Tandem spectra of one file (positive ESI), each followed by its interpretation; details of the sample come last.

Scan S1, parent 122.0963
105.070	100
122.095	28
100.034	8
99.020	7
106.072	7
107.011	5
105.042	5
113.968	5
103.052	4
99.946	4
Ion formula C8H12N+; adduct and structure open. A better scan would help confirm this. Estimated probability 0.95. Eluted at 5.4 min.
Annotated peaks: 105.070: C8H9+; 122.095: C8H12N+ precursor

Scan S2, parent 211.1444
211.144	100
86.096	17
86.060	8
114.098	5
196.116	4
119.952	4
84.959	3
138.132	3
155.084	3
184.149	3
Ion C11H19N2O2+, likely [M+H]+ of C11H18N2O2; structure open. Eluted at 5.4 min.

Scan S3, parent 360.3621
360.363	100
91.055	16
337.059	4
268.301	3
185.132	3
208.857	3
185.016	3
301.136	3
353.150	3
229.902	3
Tentatively Cetalkonium, CCCCCCCCCCCCCCCC[N+](C)(C)Cc1ccccc1 or a related isomer (C25H46N, [M]+). Eluted at 5.5 min.

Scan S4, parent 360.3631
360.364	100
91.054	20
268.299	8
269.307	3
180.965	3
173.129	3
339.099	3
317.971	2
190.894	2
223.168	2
Tentatively Cetalkonium, CCCCCCCCCCCCCCCC[N+](C)(C)Cc1ccccc1 or a related isomer (C25H46N, [M]+). Class: Benzene and substituted derivatives. Estimated probability 0.62. Eluted at 5.5 min.
Annotated peaks: 91.054: C7H7+; 268.299: C18H38N+; 360.364: C25H46N+ precursor
Ranked candidates for C25H46N [M]+: Cetalkonium, CCCCCCCCCCCCCCCC[N+](C)(C)Cc1ccccc1 (62%); benzyl-dimethyl-(2-methylpentadecyl)azanium, CCCCCCCCCCCCCC(C)C[N+](C)(C)Cc1ccccc1 (4%); benzyl-(2-ethyltetradecyl)-dimethylazanium, CCCCCCCCCCCCC(CC)C[N+](C)(C)Cc1ccccc1 (4%); not listed (30%)

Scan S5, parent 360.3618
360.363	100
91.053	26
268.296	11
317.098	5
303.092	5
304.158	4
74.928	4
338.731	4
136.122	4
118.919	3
Tentatively Cetalkonium, CCCCCCCCCCCCCCCC[N+](C)(C)Cc1ccccc1 or a related isomer (C25H46N, [M]+). Eluted at 5.5 min.

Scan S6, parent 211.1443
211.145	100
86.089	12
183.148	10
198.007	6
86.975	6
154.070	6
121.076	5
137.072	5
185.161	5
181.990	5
Best ion formula, uncertain: C11H19N2O2+. Eluted at 5.6 min.

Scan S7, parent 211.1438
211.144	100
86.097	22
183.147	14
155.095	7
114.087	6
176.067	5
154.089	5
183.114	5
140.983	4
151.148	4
Ion C11H19N2O2+, likely [M+H]+ of C11H18N2O2; structure open. Eluted at 5.7 min.

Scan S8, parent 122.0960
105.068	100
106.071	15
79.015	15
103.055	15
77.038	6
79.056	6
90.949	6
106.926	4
Best ion formula, uncertain: C8H12N+. A better scan would help confirm this. Estimated probability 0.86. Eluted at 5.9 min.
Annotated peaks: 77.038: C6H5+; 105.068: C8H9+

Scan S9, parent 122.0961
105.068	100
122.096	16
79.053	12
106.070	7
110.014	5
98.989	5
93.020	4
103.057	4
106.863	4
Ion formula C8H12N+; adduct and structure open. A better scan would help confirm this. Eluted at 5.9 min.

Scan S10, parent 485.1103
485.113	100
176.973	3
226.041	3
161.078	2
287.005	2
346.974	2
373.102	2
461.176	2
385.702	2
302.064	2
Best ion formula, uncertain: C23H21F3N2NaO3S+. This ion alone may not settle the call. Eluted at 5.9 min.

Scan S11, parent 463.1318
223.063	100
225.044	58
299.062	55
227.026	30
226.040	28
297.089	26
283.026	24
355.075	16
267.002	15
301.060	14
Best ion formula, uncertain: C23H22F3N2O3S+. Estimated probability 0.54. Eluted at 5.9 min.
Annotated peaks: 355.075: C21H14F3S+

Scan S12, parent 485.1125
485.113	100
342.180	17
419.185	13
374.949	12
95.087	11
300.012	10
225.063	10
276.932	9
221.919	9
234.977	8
Best ion formula, uncertain: C23H21F3N2NaO3S+. This ion alone may not settle the call. Eluted at 5.9 min.

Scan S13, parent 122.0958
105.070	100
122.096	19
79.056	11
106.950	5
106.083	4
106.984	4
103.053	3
Best ion formula, uncertain: C8H12N+. A better scan would help confirm this. Estimated probability 0.87. Eluted at 5.9 min.
Annotated peaks: 105.070: C8H9+; 122.096: C8H12N+ precursor

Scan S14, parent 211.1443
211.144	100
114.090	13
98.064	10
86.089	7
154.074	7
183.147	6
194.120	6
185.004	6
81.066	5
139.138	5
Ion C11H19N2O2+, likely [M+H]+ of C11H18N2O2; structure open. Eluted at 6.0 min.

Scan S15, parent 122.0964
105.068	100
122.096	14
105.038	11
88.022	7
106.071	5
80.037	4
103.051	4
Best ion formula, uncertain: C8H12N+. A better scan would help confirm this. Eluted at 6.1 min.

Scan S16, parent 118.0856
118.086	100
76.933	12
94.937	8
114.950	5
Ion formula C5H12NO2+; adduct and structure open. A better scan would help confirm this. Eluted at 6.2 min.

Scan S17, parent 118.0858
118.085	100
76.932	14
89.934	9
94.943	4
Ion formula C5H12NO2+; adduct and structure open. Eluted at 6.2 min.

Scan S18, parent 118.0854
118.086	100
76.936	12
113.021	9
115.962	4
Best ion formula, uncertain: C5H12NO2+. A better scan would help confirm this. Eluted at 6.3 min.

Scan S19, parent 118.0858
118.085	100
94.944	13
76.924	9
Best ion formula, uncertain: C5H12NO2+. A better scan would help confirm this. Eluted at 6.3 min.

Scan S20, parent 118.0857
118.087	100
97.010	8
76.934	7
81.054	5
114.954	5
Best ion formula, uncertain: C5H12NO2+. A better scan would help confirm this. Eluted at 6.3 min.

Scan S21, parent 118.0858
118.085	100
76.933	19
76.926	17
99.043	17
Best ion formula, uncertain: C5H12NO2+. Eluted at 6.4 min.

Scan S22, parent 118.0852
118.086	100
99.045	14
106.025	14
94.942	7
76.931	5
Best ion formula, uncertain: C5H12NO2+. A better scan would help confirm this. Eluted at 6.4 min.

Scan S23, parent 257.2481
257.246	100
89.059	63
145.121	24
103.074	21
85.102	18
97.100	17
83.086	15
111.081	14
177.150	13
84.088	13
Ion C16H33O2+, likely [M+H]+ of C16H32O2; structure open. Estimated probability 0.87. Eluted at 6.7 min.
Annotated peaks: 83.086: C6H11+; 85.102: C6H13+; 97.100: C7H13+; 103.074: C5H11O2+; 111.081: C7H11O+; 145.121: C8H17O2+; 257.246: C16H33O2+ precursor
Ranked candidates for C16H32O2 [M+H]+: Methyl pentadecanoate, CCCCCCCCCCCCCCC(=O)OC (9%); Palmitic acid, CCCCCCCCCCCCCCCC(=O)O (4%); Ethyl myristate, CCCCCCCCCCCCCC(=O)OCC (3%); not listed (84%)

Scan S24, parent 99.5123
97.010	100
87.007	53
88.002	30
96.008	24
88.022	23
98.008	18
No confident formula. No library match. Eluted at 6.8 min.

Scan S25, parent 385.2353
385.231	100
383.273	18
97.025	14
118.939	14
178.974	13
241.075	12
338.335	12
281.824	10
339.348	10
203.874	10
Best ion formula, uncertain: C22H34NaO4+. A better scan would help confirm this. Eluted at 7.0 min.

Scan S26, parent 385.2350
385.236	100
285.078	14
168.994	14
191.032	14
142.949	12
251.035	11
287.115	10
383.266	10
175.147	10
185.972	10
Best ion formula, uncertain: C22H34NaO4+. A better scan would help confirm this. Eluted at 7.0 min.

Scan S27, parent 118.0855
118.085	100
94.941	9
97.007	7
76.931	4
Best ion formula, uncertain: C5H12NO2+. A better scan would help confirm this. Eluted at 7.0 min.

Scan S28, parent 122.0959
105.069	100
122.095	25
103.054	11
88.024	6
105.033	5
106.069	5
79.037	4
Ion formula C8H12N+; adduct and structure open. Class: Benzene and substituted derivatives. A better scan would help confirm this. Estimated probability 0.94. Eluted at 7.1 min.
Annotated peaks: 105.069: C8H9+; 122.095: C8H12N+ precursor

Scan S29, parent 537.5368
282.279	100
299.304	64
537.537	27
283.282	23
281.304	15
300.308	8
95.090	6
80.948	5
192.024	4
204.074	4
Tentatively N-[2-(hexadecanoylamino)ethyl]hexadecanamide, CCCCCCCCCCCCCCCC(=O)NCCNC(=O)CCCCCCCCCCCCCCC or a related isomer (C34H68N2O2, [M+H]+). Class: Fatty Acyls. A better scan would help confirm this. Estimated probability 0.61. Eluted at 7.4 min.
Annotated peaks: 282.279: C18H36NO+; 299.304: C18H39N2O+; 537.537: C34H69N2O2+ precursor
Ranked candidates for C34H68N2O2 [M+H]+: N-[2-(hexadecanoylamino)ethyl]hexadecanamide, CCCCCCCCCCCCCCCC(=O)NCCNC(=O)CCCCCCCCCCCCCCC (61%); not listed (39%)

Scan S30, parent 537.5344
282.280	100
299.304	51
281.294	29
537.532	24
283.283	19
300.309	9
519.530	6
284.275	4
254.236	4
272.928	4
Tentatively N-[2-(hexadecanoylamino)ethyl]hexadecanamide, CCCCCCCCCCCCCCCC(=O)NCCNC(=O)CCCCCCCCCCCCCCC or a related isomer (C34H68N2O2, [M+H]+). Class: Fatty Acyls. Estimated probability 0.65. Eluted at 7.4 min.
Annotated peaks: 281.294: C18H37N2+; 282.280: C18H36NO+; 299.304: C18H39N2O+; 537.532: C34H69N2O2+ precursor
Ranked candidates for C34H68N2O2 [M+H]+: N-[2-(hexadecanoylamino)ethyl]hexadecanamide, CCCCCCCCCCCCCCCC(=O)NCCNC(=O)CCCCCCCCCCCCCCC (65%); not listed (35%)

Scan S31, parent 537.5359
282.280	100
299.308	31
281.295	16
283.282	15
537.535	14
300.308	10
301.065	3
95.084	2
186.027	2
Tentatively N-[2-(hexadecanoylamino)ethyl]hexadecanamide, CCCCCCCCCCCCCCCC(=O)NCCNC(=O)CCCCCCCCCCCCCCC or a related isomer (C34H68N2O2, [M+H]+). Class: Fatty Acyls. A better scan would help confirm this. Estimated probability 0.63. Eluted at 7.4 min.
Annotated peaks: 281.295: C18H37N2+; 282.280: C18H36NO+; 537.535: C34H69N2O2+ precursor
Ranked candidates for C34H68N2O2 [M+H]+: N-[2-(hexadecanoylamino)ethyl]hexadecanamide, CCCCCCCCCCCCCCCC(=O)NCCNC(=O)CCCCCCCCCCCCCCC (63%); not listed (37%)

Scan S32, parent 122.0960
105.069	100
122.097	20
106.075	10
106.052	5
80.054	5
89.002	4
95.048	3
Ion formula C8H12N+; adduct and structure open. A better scan would help confirm this. Estimated probability 0.93. Eluted at 7.4 min.
Annotated peaks: 105.069: C8H9+; 122.097: C8H12N+ precursor

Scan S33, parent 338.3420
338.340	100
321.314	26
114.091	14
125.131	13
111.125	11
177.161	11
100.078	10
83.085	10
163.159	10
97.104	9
A weak lead: FA 22:1 amide, C22H43NO, [M+H]+. Eluted at 7.7 min.

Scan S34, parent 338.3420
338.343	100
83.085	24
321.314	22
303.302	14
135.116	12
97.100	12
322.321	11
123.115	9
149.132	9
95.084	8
A weak lead: FA 22:1 amide, C22H43NO, [M+H]+. Estimated probability 0.55. Eluted at 7.8 min.
Annotated peaks: 83.085: C6H11+; 95.084: C7H11+; 97.100: C7H13+; 135.116: C10H15+; 149.132: C11H17+; 303.302: C22H39+; 321.314: C22H41O+; 338.343: C22H44NO+ precursor

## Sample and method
Instrument: maXis
Study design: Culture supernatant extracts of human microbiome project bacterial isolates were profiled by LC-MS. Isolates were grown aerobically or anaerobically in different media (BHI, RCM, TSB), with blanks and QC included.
Run type: blank
Method: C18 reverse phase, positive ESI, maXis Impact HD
Project: HMP cultures full set
Tags: bacteria, cultures, gut
